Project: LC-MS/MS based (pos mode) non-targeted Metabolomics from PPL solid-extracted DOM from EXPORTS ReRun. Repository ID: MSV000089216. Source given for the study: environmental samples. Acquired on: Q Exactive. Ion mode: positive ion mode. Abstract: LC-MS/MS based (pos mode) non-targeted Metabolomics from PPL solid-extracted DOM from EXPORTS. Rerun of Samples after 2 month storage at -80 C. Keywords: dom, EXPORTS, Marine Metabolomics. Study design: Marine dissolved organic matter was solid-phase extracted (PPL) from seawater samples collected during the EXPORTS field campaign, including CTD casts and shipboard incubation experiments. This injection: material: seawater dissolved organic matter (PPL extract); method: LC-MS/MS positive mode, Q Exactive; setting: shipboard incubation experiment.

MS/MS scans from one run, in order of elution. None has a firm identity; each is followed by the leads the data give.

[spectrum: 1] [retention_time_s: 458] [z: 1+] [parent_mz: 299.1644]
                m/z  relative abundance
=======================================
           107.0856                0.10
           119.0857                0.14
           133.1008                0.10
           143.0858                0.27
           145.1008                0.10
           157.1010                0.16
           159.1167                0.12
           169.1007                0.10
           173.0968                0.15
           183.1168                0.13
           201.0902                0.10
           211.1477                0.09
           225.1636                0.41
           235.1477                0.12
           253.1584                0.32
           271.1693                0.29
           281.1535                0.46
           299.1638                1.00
The ion is C19H23O3+. Confidence 1.00.
Annotated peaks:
- 107.0856 C8H11+
- 119.0857 C9H11+
- 133.1008 C10H13+
- 143.0858 C11H11+
- 145.1008 C11H13+
- 157.1010 C12H13+
- 159.1167 C12H15+
- 169.1007 C13H13+
- 173.0968 C12H13O+
- 183.1168 C14H15+
- 225.1636 C17H21+ (C2H2O3 lost)
- 271.1693 C18H23O2+ (CO lost)
- 299.1638 precursor

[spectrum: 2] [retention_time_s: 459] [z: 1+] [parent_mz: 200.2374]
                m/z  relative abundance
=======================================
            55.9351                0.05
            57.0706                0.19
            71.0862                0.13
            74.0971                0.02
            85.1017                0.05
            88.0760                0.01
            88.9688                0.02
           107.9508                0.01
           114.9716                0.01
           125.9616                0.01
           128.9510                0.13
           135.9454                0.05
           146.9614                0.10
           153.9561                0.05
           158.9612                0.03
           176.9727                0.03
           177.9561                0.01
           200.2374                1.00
The ion is C13H30N+.

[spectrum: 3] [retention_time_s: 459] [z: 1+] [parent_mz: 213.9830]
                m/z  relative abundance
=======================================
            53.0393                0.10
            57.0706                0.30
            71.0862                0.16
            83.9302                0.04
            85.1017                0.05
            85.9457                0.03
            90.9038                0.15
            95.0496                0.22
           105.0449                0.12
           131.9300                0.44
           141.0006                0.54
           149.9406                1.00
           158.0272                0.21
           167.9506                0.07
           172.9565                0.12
Likely inorganic or metal-containing ion. This scan alone may not settle the call. Confidence 0.78.

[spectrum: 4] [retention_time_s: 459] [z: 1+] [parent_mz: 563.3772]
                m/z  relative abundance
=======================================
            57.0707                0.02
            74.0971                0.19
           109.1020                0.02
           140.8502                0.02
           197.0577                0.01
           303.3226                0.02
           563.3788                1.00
The ion is C27H56NaO10+. Another ion of the same compound would help confirm this.

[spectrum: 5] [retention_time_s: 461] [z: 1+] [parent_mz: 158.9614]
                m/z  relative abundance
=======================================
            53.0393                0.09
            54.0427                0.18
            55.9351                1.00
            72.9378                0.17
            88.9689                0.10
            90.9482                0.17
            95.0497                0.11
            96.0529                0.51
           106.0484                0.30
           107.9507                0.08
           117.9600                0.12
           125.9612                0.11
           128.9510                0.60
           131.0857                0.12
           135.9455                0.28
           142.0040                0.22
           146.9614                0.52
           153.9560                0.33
Likely inorganic or metal-containing ion. Confidence 0.80.

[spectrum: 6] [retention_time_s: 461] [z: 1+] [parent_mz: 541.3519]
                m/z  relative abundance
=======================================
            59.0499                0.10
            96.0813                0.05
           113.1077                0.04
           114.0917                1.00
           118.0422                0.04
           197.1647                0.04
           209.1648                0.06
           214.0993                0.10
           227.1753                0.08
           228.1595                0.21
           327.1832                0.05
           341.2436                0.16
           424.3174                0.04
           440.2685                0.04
By mass alone: 114.0917 C6H12NO+, 96.0813 C6H10N+.

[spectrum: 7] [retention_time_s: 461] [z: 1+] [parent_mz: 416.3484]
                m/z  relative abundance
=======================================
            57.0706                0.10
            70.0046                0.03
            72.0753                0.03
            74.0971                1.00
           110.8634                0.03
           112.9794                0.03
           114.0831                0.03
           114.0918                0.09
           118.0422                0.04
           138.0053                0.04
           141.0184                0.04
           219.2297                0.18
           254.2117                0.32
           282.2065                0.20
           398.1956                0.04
By mass alone: 114.0918 C6H12NO+, 74.0971 C4H12N+. Formula candidates: C22H46N3O4+ (score 0.40, explains 42%).

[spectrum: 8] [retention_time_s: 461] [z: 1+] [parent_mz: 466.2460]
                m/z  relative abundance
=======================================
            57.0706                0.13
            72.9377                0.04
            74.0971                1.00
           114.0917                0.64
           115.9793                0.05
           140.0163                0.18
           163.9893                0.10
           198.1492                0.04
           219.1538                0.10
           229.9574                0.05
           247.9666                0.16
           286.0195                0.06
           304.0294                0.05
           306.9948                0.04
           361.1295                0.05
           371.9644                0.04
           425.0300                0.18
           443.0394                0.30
By mass alone: 114.0917 C6H12NO+, 74.0971 C4H12N+.

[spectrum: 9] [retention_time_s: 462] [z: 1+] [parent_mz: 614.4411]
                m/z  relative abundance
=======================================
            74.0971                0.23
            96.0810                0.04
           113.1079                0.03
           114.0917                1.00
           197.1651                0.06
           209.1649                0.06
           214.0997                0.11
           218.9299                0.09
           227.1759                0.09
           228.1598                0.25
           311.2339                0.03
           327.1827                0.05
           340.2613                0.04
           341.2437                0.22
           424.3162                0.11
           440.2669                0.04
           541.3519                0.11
By mass alone: 114.0917 C6H12NO+, 74.0971 C4H12N+.

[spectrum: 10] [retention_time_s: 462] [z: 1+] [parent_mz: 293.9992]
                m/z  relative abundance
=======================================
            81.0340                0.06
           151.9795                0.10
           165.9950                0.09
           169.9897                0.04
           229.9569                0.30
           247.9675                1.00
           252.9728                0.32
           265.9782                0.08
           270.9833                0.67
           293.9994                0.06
Likely inorganic or metal-containing ion. Confidence 0.80.

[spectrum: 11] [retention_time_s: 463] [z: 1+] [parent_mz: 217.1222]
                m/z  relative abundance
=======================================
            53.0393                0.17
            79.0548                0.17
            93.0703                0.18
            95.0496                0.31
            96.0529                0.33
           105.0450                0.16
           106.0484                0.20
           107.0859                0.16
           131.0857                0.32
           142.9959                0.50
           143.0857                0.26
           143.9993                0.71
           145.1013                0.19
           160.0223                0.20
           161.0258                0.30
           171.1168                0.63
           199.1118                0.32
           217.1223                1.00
The ion is C14H17O2+. Confidence 1.00.
Annotated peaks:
- 53.0393 C4H5+
- 79.0548 C6H7+
- 93.0703 C7H9+
- 95.0496 C6H7O+
- 107.0859 C8H11+
- 131.0857 C10H11+ (C4H6O2 lost)
- 143.0857 C11H11+ (C3H6O2 lost)
- 145.1013 C11H13+ (C3H4O2 lost)
- 171.1168 C13H15+ (CH2O2 lost)
- 199.1118 C14H15O+ (H2O lost)
- 217.1223 precursor

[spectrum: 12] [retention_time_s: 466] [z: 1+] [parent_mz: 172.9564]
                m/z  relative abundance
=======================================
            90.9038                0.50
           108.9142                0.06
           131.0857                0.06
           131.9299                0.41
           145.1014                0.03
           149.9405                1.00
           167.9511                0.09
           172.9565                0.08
Likely inorganic or metal-containing ion. Confidence 0.80.

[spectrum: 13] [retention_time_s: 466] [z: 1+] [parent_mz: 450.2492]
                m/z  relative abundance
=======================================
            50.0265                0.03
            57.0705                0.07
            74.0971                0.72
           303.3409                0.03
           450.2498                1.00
By mass alone: 74.0971 C4H12N+, 57.0705 C4H9+. Formula candidates: C24H36NO7+ (score 0.45, explains 48%).

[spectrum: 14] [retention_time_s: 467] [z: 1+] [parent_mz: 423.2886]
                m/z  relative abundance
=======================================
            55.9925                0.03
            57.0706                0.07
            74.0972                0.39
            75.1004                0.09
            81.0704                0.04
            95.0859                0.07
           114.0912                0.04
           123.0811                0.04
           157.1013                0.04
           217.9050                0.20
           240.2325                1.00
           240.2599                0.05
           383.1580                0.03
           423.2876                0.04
Ion formula probably C20H43N2O5S+. Confidence 0.70.
Chance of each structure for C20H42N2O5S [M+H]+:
- 0.50 CCCCCCCCCCCC(=O)NCCC[N+](C)(C)CC(O)CS(=O)(=O)[O-]
- 0.50 something else
Annotated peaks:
- 57.0706 C4H9+
- 74.0972 C4H12N+
- 81.0704 C6H9+
- 95.0859 C7H11+
- 157.1013 C12H13+
- 240.2325 C15H30NO+
- 423.2876 precursor

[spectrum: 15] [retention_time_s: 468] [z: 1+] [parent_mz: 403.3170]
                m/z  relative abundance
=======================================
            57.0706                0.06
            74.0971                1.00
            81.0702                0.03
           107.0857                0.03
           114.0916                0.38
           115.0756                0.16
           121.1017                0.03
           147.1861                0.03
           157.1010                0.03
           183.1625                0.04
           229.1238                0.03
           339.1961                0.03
Formula candidates: C21H43N2O5+ (score 0.68, explains 65%). Top candidate: [M+H]+ of C21H42N2O5. Under C21H43N2O5+: peaks explained: 115.0756 C6H11O2+, 114.0916 C6H12NO+, 74.0971 C4H12N+, 57.0706 C4H9+.

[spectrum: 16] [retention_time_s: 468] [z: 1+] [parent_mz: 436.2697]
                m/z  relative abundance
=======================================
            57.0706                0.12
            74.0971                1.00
Ion formula probably C24H38NO6+. This scan alone may not settle the call. Confidence 0.79.
Annotated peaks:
- 57.0706 C4H9+
- 74.0971 C4H12N+

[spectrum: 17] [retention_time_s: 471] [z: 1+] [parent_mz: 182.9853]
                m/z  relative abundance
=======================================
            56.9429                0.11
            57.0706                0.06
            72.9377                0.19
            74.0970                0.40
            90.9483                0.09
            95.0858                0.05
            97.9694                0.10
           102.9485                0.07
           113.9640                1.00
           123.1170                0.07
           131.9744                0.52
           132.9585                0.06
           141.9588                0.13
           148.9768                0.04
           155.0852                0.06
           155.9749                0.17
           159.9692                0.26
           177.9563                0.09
Likely inorganic or metal-containing ion. Confidence 0.80.

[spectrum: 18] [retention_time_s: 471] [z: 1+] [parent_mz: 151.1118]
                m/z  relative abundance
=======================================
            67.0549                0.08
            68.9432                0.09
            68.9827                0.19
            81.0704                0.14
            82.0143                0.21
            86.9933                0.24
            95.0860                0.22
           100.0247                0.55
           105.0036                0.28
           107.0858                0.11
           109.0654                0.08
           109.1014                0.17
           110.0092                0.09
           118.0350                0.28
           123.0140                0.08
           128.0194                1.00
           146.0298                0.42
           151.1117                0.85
The ion is C10H15O+. Some main peaks are unassigned, so the spectrum may be mixed.

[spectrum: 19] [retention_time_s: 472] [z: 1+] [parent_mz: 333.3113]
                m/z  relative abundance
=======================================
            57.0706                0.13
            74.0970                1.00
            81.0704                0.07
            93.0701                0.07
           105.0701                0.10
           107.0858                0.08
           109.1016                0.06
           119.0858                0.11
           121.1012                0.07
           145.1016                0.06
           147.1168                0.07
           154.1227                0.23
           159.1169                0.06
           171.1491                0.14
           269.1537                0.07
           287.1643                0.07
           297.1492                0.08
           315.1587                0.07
By mass alone: 121.1012 C9H13+, 119.0858 C9H11+, 109.1016 C8H13+, 107.0858 C8H11+, 105.0701 C8H9+, 93.0701 C7H9+, 81.0704 C6H9+, 74.0970 C4H12N+. Formula candidates: C18H41N2O3+ (score 0.40, explains 64%).

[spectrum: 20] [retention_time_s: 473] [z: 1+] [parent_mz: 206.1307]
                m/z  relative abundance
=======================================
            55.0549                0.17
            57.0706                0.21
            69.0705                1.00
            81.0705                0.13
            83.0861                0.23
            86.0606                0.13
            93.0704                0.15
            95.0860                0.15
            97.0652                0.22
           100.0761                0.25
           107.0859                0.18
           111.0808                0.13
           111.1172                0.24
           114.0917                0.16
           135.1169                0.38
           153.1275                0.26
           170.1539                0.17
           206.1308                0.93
Mass differences fit HCl to 170.1539. By mass alone: 153.1275 C10H17O+, 135.1169 C10H15+, 114.0917 C6H12NO+, 111.1172 C8H15+, 111.0808 C7H11O+, 107.0859 C8H11+, 100.0761 C5H10NO+, 97.0652 C6H9O+, 95.0860 C7H11+, 93.0704 C7H9+, 86.0606 C4H8NO+, 83.0861 C6H11+, 81.0705 C6H9+, 69.0705 C5H9+.

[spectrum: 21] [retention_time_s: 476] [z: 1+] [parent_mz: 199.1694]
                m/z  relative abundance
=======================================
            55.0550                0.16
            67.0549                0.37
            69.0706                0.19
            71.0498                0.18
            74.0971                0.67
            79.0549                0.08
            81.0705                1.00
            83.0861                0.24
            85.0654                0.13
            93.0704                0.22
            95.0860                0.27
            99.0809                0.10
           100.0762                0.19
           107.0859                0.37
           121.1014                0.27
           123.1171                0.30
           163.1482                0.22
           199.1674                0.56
Mass differences fit 2 H2O to 163.1482. By mass alone: 123.1171 C9H15+, 99.0809 C6H11O+, 95.0860 C7H11+, 85.0654 C5H9O+, 83.0861 C6H11+, 81.0705 C6H9+, 71.0498 C4H7O+, 69.0706 C5H9+, 67.0549 C5H7+.

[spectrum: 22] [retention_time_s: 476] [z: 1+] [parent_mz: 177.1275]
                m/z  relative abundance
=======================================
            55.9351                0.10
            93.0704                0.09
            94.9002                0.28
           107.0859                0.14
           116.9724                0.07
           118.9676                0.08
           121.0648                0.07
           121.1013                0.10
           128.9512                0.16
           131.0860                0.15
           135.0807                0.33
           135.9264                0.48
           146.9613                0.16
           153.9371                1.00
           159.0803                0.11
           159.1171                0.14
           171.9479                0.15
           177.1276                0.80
Likely formula C12H16O ([M+H]+, ion C12H17O+). Some main peaks are unassigned, so the spectrum may be mixed.

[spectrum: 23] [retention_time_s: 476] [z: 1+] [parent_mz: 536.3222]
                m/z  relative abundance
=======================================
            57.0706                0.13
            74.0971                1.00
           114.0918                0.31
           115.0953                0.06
By mass alone: 114.0918 C6H12NO+, 74.0971 C4H12N+. Formula candidates: C29H46NO8+ (score 0.47, explains 61%).

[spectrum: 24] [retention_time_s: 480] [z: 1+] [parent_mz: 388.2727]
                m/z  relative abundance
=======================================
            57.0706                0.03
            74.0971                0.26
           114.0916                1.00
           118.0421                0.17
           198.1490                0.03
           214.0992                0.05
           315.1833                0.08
By mass alone: 114.0916 C6H12NO+, 74.0971 C4H12N+.

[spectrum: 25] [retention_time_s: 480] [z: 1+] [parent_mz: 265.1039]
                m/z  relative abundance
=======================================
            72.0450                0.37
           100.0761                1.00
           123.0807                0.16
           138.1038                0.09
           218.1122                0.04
By mass alone: 123.0807 C8H11O+, 100.0761 C5H10NO+, 72.0450 C3H6NO+. Formula candidates: C10H21N2O2S2+ (score 0.38, explains 66%).
